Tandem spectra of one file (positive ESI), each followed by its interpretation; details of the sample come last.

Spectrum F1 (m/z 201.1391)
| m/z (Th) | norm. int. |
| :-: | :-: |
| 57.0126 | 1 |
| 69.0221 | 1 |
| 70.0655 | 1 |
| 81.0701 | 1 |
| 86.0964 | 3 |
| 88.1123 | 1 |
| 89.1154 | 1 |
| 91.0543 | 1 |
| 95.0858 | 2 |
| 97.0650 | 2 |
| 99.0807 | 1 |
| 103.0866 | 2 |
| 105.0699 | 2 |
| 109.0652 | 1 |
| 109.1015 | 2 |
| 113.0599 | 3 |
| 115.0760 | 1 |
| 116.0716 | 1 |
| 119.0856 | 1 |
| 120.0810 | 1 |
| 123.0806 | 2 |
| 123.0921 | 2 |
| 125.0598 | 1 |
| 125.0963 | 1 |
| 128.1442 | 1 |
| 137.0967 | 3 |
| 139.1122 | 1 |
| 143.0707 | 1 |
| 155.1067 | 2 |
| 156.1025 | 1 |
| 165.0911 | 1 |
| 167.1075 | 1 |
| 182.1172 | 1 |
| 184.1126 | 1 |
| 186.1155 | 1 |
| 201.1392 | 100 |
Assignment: Tentative composition C13H17N2+. Eluted at 164 s.

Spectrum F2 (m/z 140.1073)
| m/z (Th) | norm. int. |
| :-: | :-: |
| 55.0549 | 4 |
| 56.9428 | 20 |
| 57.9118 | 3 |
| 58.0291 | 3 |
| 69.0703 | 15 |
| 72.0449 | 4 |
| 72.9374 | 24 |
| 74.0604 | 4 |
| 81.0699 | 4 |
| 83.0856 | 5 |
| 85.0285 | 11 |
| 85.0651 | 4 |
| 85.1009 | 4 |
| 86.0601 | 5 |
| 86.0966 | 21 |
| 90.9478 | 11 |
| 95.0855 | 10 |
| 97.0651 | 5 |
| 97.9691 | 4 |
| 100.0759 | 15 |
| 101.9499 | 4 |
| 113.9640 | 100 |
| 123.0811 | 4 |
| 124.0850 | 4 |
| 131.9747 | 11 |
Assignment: Tentative composition C8H14NO+. Some main peaks are unassigned, so the spectrum may be mixed. Eluted at 163 s.

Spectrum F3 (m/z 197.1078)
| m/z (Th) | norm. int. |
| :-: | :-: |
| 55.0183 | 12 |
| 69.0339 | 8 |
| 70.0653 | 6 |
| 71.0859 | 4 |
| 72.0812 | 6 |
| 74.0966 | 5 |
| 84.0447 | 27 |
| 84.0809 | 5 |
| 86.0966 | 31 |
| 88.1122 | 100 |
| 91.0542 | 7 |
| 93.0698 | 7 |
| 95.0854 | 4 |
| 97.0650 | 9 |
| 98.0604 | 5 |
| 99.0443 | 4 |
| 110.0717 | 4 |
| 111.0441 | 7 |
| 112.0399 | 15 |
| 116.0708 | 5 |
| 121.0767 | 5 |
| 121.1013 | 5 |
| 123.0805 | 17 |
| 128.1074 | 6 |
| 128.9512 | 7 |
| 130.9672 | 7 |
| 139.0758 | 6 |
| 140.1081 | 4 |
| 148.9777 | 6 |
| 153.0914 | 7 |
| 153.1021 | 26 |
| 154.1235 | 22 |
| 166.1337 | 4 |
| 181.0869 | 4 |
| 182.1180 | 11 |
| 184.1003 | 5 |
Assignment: Tentative composition C13H13N2+. This ion alone may not settle the call. Some main peaks are unassigned, so the spectrum may be mixed. Eluted at 163 s.

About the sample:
Sample origin: Homo sapiens
MS platform: Q Exactive
Material: tooth crown (enamel and dentin)
Method: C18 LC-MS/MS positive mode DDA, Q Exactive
Treatment: hydrogen peroxide bleaching
Study: phase 3 300 human teeth samples
Tags: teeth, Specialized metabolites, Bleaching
